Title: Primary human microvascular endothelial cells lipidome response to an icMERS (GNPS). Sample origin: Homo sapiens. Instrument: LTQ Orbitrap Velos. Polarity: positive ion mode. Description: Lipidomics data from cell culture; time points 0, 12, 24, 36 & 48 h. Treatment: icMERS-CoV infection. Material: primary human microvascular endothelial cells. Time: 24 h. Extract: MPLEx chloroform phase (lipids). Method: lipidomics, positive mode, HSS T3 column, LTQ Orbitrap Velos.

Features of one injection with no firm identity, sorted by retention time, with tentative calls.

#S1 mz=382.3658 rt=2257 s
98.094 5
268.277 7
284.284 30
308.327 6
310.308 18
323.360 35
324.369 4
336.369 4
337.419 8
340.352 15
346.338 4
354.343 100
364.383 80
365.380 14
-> Ion formula C24H48NO2+; adduct and structure open. This scan alone may not settle the call. Some main peaks are unassigned, so the spectrum may be mixed.

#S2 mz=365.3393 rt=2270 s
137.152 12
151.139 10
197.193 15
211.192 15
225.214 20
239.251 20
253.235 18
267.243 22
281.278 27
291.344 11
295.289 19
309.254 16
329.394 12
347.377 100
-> Ion formula C24H45O2+; adduct and structure open. This scan alone may not settle the call. Some main peaks are unassigned, so the spectrum may be mixed.

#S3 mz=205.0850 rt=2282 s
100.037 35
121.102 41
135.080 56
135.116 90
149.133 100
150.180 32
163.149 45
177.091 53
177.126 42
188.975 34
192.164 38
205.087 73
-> Best ion formula, uncertain: C12H13O3+. This spectrum alone may not be enough to confirm it.

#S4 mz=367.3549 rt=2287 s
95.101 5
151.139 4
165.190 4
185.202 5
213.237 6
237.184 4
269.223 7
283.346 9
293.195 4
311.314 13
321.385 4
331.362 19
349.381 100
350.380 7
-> Ion formula C24H47O2+; adduct and structure open. This scan alone may not settle the call. Some main peaks are unassigned, so the spectrum may be mixed.

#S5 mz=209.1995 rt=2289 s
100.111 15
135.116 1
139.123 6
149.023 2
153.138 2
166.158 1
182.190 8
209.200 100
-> Ion C13H25N2+, likely [M+H]+ of C13H24N2; structure open.
Annotated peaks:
- 100.111 C6H14N+ (loss of C7H11N)
- 139.123 C8H15N2+ (loss of C5H10)
- 153.138 C9H17N2+ (loss of C4H8)
- 166.158 C11H20N+ (loss of C2H5N)
- 182.190 C12H24N+ (loss of HCN)
- 209.200 precursor

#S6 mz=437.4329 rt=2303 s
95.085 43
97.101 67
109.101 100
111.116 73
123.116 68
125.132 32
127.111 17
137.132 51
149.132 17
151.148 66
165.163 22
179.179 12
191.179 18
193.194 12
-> Ion C29H57O2+, likely [M+H]+ of C29H56O2; structure open.
Annotated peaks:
- 95.085 C7H11+
- 97.101 C7H13+
- 109.101 C8H13+
- 111.116 C8H15+
- 123.116 C9H15+
- 125.132 C9H17+
- 127.111 C8H15O+
- 137.132 C10H17+
- 149.132 C11H17+
- 151.148 C11H19+
- 165.163 C12H21+
- 179.179 C13H23+
- 191.179 C14H23+
- 193.194 C14H25+

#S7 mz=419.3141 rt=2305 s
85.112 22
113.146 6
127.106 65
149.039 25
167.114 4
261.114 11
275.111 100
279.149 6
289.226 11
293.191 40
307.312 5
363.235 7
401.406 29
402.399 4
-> Ion formula C26H43O4+; adduct and structure open. This scan alone may not settle the call. Some main peaks are unassigned, so the spectrum may be mixed.

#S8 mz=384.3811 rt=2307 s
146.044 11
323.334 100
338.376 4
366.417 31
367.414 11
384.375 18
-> Best ion formula, uncertain: C24H50NO2+. This scan alone may not settle the call.

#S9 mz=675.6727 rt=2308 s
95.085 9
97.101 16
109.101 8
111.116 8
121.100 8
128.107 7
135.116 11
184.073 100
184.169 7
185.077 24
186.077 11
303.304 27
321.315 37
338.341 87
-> Possibly a dimer of the ion at 338.341. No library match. Formula: undetermined. By mass alone: 135.116 C10H15+, 128.107 C7H14NO+, 121.100 C9H13+, 111.116 C8H15+, 109.101 C8H13+, 97.101 C7H13+, 95.085 C7H11+.

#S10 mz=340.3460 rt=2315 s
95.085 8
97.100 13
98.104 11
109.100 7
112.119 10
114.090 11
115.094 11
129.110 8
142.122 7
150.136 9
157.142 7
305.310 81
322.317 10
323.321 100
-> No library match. Formula: undetermined. Mass differences fit NH3 to 323.321, H2O + NH3 to 305.310. By mass alone: 109.100 C8H13+, 97.100 C7H13+, 95.085 C7H11+.

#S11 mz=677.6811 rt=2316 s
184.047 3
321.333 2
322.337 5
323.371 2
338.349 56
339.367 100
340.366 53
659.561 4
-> Best ion formula, uncertain: C44H87N2O2+. The selected precursor is its M+2 isotope peak.

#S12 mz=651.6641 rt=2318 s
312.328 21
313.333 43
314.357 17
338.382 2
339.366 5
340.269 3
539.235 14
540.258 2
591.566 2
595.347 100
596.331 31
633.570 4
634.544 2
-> Best ion formula, uncertain: C42H85N2O2+. The selected precursor is its M+2 isotope peak.

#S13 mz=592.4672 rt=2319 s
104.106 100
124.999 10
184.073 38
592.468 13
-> Ion C32H67NO6P+, likely [M+H]+ of C32H66NO6P; structure open. Class: Glycerophospholipids.
Annotated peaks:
- 104.106 C5H14NO+
- 124.999 C2H6O4P+
- 184.073 C5H15NO4P+
- 592.468 precursor

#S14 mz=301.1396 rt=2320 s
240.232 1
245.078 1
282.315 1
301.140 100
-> Best ion formula, uncertain: C16H22NaO4+. This scan alone may not settle the call.

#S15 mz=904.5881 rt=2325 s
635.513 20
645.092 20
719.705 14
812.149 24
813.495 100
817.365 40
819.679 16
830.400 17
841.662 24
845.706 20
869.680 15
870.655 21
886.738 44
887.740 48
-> Best ion formula, uncertain: C47H87NO13P+. Some main peaks are unassigned, so the spectrum may be mixed.

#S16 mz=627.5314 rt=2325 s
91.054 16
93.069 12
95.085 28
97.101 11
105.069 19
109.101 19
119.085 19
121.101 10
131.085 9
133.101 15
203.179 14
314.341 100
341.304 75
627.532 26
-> Ion formula C41H71O4+; adduct and structure open. Class: Glycerolipids.
Annotated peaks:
- 91.054 C7H7+
- 93.069 C7H9+
- 95.085 C7H11+
- 97.101 C7H13+
- 105.069 C8H9+
- 109.101 C8H13+
- 119.085 C9H11+
- 121.101 C9H13+
- 131.085 C10H11+
- 133.101 C10H13+
- 203.179 C15H23+
- 341.304 C21H41O3+
- 627.532 precursor

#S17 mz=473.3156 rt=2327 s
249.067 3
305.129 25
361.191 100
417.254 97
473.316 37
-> Ion C29H46O3P+, likely [M+H]+ of C29H45O3P; structure open. Class: Benzene and substituted derivatives.
Annotated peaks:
- 305.129 C17H22O3P+ (loss of C12H24)
- 361.191 C21H30O3P+ (loss of C8H16)
- 417.254 C25H38O3P+ (loss of C4H8)
- 473.316 precursor
Candidates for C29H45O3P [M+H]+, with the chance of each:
- CC(C)(C)c1ccc(OP(C)(=O)Oc2ccc(C(C)(C)C)cc2C(C)(C)C)c(C(C)(C)C)c1: 0.30
- bis(2,4-ditert-butylphenyl) methyl phosphite, COP(Oc1ccc(C(C)(C)C)cc1C(C)(C)C)Oc1ccc(C(C)(C)C)cc1C(C)(C)C: 0.11
- Cc1cc(C(C)(C)C)c(OP(O)Oc2ccc(C(C)(C)C)cc2C(C)(C)C)c(C(C)(C)C)c1: 0.04
- Cc1cc(C(C)(C)C)cc(C(C)(C)C)c1OP(O)Oc1ccc(C(C)(C)C)cc1C(C)(C)C: 0.03
- other: 0.52

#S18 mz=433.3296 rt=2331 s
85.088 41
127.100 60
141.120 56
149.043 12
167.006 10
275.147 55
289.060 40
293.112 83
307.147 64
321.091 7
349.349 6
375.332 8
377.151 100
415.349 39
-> Best ion formula, uncertain: C27H45O4+. This scan alone may not settle the call. Some main peaks are unassigned, so the spectrum may be mixed.

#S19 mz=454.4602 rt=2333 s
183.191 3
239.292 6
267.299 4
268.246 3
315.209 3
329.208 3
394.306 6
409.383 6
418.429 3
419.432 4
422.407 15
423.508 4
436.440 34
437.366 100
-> Best ion formula, uncertain: C29H60NO2+. This scan alone may not settle the call. Some main peaks are unassigned, so the spectrum may be mixed.

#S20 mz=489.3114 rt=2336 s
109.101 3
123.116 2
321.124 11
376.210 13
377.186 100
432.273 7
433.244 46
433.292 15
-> Ion C29H46O4P+, likely [M+H]+ of C29H45O4P; structure open.
Annotated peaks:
- 321.124 C17H22O4P+ (loss of C12H24)
- 377.186 C21H30O4P+ (loss of C8H16)
Candidates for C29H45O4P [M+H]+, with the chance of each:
- bis(2,4-ditert-butylphenyl) methyl phosphate, COP(=O)(Oc1ccc(C(C)(C)C)cc1C(C)(C)C)Oc1ccc(C(C)(C)C)cc1C(C)(C)C: 0.37
- other: 0.63

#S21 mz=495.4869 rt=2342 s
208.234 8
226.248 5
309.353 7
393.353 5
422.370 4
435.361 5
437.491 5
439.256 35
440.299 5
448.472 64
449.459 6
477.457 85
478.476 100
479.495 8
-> Ion formula C31H63N2O2+; adduct and structure open. This scan alone may not settle the call.

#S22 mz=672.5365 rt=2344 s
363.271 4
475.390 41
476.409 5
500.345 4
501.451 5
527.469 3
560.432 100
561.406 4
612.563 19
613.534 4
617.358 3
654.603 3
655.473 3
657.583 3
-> Best ion formula, uncertain: C38H74NO8+. This scan alone may not settle the call.

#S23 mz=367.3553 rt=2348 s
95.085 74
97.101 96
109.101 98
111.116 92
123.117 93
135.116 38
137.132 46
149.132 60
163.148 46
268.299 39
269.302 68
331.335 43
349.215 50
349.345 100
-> Ion formula C24H47O2+; adduct and structure open. This scan alone may not settle the call.
Annotated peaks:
- 95.085 C7H11+
- 97.101 C7H13+
- 109.101 C8H13+
- 111.116 C8H15+
- 123.117 C9H15+
- 135.116 C10H15+
- 137.132 C10H17+
- 149.132 C11H17+
- 163.148 C12H19+
- 331.335 C24H43+ (loss of 2 H2O)
- 349.345 C24H45O+ (loss of H2O)

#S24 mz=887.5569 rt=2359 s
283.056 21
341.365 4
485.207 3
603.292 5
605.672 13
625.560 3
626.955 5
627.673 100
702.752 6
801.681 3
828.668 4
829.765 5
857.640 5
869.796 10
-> Ion formula C45H85NaO13P+; adduct and structure open. This scan alone may not settle the call. Some main peaks are unassigned, so the spectrum may be mixed.

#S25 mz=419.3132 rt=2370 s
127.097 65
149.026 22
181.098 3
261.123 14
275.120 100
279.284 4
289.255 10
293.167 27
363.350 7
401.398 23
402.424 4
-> Ion formula C26H43O4+; adduct and structure open. This scan alone may not settle the call. Some main peaks are unassigned, so the spectrum may be mixed.

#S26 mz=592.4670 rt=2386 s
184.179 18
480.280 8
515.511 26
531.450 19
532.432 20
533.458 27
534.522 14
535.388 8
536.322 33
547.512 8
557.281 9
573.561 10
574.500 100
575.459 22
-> Ion formula C32H67NO6P+; adduct and structure open. This scan alone may not settle the call.

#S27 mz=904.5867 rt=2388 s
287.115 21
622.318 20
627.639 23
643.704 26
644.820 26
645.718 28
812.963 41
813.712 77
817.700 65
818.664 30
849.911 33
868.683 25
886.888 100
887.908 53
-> Best ion formula, uncertain: C47H87NO13P+. Some main peaks are unassigned, so the spectrum may be mixed.

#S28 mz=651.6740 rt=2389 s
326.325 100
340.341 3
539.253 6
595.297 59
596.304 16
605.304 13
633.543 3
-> Ion formula C42H87N2O2+; adduct and structure open. This scan alone may not settle the call. Some main peaks are unassigned, so the spectrum may be mixed.

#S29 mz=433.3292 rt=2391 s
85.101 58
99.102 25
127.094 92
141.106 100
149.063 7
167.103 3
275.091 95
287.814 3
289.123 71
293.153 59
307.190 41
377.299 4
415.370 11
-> Best ion formula, uncertain: C27H45O4+. This scan alone may not settle the call. Some main peaks are unassigned, so the spectrum may be mixed.
